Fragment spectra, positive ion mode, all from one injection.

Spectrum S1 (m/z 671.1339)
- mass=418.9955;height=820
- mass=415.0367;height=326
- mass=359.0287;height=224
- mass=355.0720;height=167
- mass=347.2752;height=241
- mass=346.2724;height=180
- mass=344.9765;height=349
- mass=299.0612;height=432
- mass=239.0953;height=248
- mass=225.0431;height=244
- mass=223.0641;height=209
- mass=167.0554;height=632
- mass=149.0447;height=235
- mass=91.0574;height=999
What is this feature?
Likely siloxane background ion. Elutes at 12.6 min.

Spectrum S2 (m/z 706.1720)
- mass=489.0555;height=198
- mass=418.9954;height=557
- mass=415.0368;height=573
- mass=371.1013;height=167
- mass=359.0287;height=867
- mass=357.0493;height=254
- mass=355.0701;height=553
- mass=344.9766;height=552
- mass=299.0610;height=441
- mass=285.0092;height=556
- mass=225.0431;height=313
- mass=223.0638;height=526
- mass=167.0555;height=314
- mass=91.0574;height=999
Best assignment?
Likely siloxane background ion. Elutes at 12.7 min.

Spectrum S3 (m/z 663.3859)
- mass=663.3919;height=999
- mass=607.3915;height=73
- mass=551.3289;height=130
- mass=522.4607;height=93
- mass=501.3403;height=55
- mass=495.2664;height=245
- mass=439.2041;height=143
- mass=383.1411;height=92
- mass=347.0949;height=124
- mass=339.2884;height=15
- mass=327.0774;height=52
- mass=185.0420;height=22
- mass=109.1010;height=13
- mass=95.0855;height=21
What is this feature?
Small ions: 109.1010 C8H13+, 95.0855 C7H11+. Formula: undetermined. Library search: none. Elutes at 12.7 min.

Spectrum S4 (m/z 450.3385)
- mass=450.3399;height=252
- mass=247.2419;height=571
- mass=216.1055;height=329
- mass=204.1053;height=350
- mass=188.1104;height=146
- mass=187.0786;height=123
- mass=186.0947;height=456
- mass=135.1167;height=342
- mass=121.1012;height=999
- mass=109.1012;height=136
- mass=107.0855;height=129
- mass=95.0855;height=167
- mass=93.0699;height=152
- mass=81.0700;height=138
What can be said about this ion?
Ion formula probably C27H48NO2S+. Elutes at 12.9 min.
Annotated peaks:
450.3399: C27H48NO2S+ (precursor)
247.2419: C18H31+
216.1055: C10H18NO2S+
204.1053: C9H18NO2S+
188.1104: C9H18NOS+
187.0786: C9H15O2S+
186.0947: C9H16NOS+
135.1167: C10H15+
121.1012: C9H13+
109.1012: C8H13+
107.0855: C8H11+
95.0855: C7H11+
93.0699: C7H9+
81.0700: C6H9+

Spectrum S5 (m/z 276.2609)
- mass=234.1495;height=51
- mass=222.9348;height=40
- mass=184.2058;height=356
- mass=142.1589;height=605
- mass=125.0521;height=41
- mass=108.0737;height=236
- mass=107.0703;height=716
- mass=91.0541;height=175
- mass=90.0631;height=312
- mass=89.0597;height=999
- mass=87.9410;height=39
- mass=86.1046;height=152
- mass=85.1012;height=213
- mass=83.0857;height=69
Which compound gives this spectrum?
Formula: undetermined. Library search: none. Elutes at 12.9 min.

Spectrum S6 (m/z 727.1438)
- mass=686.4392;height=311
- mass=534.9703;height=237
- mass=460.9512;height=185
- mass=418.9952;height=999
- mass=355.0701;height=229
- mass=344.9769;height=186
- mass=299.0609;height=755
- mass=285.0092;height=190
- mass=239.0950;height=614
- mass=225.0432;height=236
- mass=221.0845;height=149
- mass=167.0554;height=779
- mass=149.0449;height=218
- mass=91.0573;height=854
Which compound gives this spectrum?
Likely siloxane background ion. Elutes at 13.0 min.

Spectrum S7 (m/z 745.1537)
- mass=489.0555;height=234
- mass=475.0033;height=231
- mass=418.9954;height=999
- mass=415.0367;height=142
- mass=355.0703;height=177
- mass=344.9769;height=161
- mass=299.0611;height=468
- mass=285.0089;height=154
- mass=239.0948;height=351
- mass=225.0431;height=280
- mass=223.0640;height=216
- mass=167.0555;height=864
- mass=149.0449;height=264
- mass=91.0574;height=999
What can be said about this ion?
Likely siloxane background ion. Elutes at 13.0 min.

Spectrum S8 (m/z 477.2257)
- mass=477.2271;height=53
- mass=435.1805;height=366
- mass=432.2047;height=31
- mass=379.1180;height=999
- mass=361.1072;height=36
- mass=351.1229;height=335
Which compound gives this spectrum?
Neutral losses: C3H6 to 435.1805. Formula candidates: C29H33O6+, score 0.62; C21H37N2O8S+, score 0.31. The first would be C29H32O6 as [M+H]+. Assuming C29H33O6+: fragments: 435.1805 C26H27O6+, 379.1180 C22H19O6+, 351.1229 C21H19O5+. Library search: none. Elutes at 13.1 min.

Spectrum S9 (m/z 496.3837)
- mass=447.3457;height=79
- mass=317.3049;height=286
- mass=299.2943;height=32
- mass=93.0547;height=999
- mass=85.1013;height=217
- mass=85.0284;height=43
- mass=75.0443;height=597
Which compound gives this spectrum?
Ion formula probably C25H54NO8+. A better scan would help confirm this. Elutes at 13.1 min.
Annotated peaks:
317.3049: C19H41O3+
93.0547: C3H9O3+
85.1013: C6H13+
85.0284: C4H5O2+
75.0443: C3H7O2+
Chance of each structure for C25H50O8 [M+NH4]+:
CCCCCCCCCCCCOCCOCCOCCOCCOCCOCCOC=O (in silico) 0.10
something else 0.90

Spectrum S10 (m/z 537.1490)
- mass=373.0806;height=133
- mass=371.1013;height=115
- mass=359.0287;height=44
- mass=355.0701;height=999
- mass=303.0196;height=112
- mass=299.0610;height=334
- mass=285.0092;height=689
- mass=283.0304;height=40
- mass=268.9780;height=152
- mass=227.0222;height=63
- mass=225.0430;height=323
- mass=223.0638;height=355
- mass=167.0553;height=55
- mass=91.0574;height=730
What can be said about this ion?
Likely siloxane background ion. Elutes at 13.2 min.

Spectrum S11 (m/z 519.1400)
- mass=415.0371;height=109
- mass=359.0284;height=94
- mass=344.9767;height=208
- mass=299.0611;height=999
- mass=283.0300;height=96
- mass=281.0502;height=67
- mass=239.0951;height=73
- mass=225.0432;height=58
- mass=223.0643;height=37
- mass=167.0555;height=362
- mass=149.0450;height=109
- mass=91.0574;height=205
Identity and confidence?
Likely siloxane background ion. Elutes at 13.2 min.

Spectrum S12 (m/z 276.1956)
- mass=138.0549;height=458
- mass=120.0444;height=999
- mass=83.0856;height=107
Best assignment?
Tentatively Menthyl anthranilate, CC1CCC(C(C)C)C(OC(=O)c2ccccc2N)C1 or a related isomer (C17H25NO2, [M+H]+). Elutes at 13.2 min.
Annotated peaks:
138.0549: C7H8NO2+
120.0444: C7H6NO+
83.0856: C6H11+
Chance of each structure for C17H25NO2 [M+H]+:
Menthyl anthranilate, CC1CCC(C(C)C)C(OC(=O)c2ccccc2N)C1 0.40
Citronellyl anthranilate, CC(C)=CCCC(C)CCOC(=O)c1ccccc1N 0.15
something else 0.45

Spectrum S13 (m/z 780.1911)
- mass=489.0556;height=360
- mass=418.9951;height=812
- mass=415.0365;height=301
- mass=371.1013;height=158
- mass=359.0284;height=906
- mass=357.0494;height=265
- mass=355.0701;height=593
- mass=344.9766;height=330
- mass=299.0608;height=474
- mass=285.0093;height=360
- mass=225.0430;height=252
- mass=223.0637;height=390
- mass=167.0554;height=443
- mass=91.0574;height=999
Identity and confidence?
Likely siloxane background ion. Elutes at 13.2 min.

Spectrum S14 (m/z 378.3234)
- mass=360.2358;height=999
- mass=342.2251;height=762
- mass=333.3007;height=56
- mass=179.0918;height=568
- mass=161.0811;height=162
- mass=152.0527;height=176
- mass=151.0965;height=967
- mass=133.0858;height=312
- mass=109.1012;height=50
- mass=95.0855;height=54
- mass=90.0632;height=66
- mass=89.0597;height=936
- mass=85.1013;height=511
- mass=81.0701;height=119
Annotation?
C20H44NO5+; most likely C20H40O5 as [M+NH4]+. No structure assigned. Elutes at 13.3 min.
Annotated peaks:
333.3007: C19H41O4+
179.0918: C7H15O5+
161.0811: C7H13O4+
151.0965: C6H15O4+
109.1012: C8H13+
95.0855: C7H11+
85.1013: C6H13+
81.0701: C6H9+
Chance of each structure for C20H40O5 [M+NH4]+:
CCCCCCCCCCCCCOCCOCCOCCOC=O (in silico) 0.18
something else 0.82

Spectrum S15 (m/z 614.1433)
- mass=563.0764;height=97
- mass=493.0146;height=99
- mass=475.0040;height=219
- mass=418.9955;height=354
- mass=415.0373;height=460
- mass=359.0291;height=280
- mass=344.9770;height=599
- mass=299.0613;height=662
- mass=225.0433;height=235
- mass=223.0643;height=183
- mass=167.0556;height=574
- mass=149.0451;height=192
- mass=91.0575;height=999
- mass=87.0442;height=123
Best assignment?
Likely siloxane background ion. Elutes at 13.3 min.

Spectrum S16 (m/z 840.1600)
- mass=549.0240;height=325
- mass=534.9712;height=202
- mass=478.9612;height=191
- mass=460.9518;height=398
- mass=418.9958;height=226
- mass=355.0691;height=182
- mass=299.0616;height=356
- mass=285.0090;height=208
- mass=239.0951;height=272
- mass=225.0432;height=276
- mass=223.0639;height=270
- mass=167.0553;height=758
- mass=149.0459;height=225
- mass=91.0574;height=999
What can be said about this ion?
Likely siloxane background ion. Elutes at 13.4 min.

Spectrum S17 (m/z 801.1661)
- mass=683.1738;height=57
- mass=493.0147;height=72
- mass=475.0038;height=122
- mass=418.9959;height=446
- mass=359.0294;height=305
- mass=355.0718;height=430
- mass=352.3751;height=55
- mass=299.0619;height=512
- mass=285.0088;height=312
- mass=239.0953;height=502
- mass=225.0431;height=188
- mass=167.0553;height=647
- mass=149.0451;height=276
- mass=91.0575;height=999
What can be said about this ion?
Likely siloxane background ion. Elutes at 13.4 min.

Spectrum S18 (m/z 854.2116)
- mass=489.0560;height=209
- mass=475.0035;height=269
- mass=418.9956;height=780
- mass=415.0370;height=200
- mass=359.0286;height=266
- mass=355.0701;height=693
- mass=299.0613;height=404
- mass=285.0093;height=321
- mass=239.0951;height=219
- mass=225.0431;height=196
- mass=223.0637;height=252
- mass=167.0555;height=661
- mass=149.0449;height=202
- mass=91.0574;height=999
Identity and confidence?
Likely siloxane background ion. Elutes at 13.5 min.

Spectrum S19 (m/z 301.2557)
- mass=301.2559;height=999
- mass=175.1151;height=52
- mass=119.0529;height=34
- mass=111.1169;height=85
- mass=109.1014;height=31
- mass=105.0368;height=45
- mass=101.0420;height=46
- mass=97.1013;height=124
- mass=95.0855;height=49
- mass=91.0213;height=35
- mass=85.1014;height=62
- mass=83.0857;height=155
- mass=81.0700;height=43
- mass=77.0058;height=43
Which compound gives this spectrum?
C18H37OS+; most likely C18H36OS as [M+H]+. No structure assigned. Elutes at 13.5 min.
Annotated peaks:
301.2559: C18H37OS+ (precursor)
175.1151: C9H19OS+
119.0529: C5H11OS+
111.1169: C8H15+
109.1014: C8H13+
105.0368: C4H9OS+
101.0420: C5H9S+
97.1013: C7H13+
95.0855: C7H11+
91.0213: C3H7OS+
85.1014: C6H13+
83.0857: C6H11+
81.0700: C6H9+
77.0058: C2H5OS+

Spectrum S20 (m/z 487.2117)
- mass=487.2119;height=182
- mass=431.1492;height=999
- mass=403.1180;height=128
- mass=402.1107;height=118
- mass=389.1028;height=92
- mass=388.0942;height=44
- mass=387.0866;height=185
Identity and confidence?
Neutral losses: C4H8 to 431.1492. Formula candidates: C30H31O6+, score 0.63. The first would be C30H30O6 as [M+H]+. Assuming C30H31O6+: peaks explained: 431.1492 C26H23O6+, 403.1180 C24H19O6+, 389.1028 C23H17O6+, 387.0866 C23H15O6+. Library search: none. Elutes at 13.6 min.

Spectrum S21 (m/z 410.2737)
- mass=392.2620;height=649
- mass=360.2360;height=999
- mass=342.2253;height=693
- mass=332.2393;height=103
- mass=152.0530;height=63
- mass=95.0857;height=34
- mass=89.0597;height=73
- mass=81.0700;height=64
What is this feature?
C23H40NO3S+; most likely C23H39NO3S as [M+H]+. No structure assigned. Elutes at 13.6 min.
Annotated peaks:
392.2620: C23H38NO2S+
360.2360: C22H34NOS+
342.2253: C22H32NS+
332.2393: C21H34NS+
152.0530: C8H10NS+
81.0700: C6H9+

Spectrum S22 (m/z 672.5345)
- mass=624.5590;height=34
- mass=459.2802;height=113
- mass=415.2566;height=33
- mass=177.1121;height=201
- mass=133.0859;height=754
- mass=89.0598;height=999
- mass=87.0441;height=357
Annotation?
Small ions: 89.0598 C4H9O2+, 87.0441 C4H7O2+. Commonly read as 89.0598 (polyethylene glycol unit), though other structures fit. Formula: undetermined. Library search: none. Elutes at 13.6 min.

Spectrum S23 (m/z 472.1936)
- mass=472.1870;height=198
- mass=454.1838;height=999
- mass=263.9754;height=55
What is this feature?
Neutral losses: H2O to 454.1838. Formula candidates: C23H31NNaO8+, score 0.62; C18H35NO11P+, score 0.30. The first would be C23H31NO8 as [M+Na]+. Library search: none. Elutes at 13.7 min.

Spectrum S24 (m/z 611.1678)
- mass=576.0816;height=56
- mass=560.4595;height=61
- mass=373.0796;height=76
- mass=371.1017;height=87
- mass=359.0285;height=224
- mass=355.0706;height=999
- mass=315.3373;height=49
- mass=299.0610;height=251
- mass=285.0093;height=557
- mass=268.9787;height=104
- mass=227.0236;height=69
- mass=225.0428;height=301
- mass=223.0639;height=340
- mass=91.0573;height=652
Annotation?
Likely siloxane background ion. Elutes at 13.7 min.

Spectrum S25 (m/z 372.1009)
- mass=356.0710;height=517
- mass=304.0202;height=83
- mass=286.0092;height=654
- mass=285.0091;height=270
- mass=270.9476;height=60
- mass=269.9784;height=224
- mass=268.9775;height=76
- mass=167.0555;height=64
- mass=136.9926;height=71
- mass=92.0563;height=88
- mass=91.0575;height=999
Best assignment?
Formula candidates: C18H18N3O4S+, score 0.50. The first would be C18H17N3O4S as [M+H]+. Assuming C18H18N3O4S+: fragment formulas: 356.0710 C17H14N3O4S+, 91.0575 C4H11S+. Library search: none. Elutes at 13.7 min.

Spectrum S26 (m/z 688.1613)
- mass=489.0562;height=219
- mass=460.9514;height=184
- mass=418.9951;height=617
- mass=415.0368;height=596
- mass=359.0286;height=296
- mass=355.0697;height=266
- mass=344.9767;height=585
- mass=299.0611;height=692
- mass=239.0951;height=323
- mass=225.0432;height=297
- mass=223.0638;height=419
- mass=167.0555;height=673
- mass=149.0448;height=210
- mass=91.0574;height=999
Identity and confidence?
Likely siloxane background ion. Elutes at 13.8 min.

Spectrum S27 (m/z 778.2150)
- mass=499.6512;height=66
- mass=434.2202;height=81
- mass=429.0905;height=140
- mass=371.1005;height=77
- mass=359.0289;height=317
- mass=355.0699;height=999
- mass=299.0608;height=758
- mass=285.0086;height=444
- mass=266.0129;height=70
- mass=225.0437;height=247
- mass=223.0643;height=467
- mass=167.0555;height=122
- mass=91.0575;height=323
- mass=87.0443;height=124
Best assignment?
Likely siloxane background ion. Elutes at 13.8 min.

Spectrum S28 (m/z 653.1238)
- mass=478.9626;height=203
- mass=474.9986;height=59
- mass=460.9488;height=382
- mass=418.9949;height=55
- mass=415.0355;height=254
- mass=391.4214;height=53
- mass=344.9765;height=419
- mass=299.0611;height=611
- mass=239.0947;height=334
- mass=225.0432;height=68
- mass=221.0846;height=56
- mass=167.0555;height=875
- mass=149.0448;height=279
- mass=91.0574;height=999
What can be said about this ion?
Likely siloxane background ion. Elutes at 13.9 min.

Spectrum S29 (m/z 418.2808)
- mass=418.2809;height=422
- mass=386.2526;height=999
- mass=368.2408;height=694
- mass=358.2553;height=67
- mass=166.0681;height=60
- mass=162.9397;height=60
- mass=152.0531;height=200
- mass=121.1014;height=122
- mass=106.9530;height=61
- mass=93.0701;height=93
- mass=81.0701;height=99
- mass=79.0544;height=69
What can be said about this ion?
Small ions: 121.1014 C9H13+, 93.0701 C7H9+, 81.0701 C6H9+, 79.0544 C6H7+. Formula: undetermined. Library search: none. Elutes at 13.9 min.
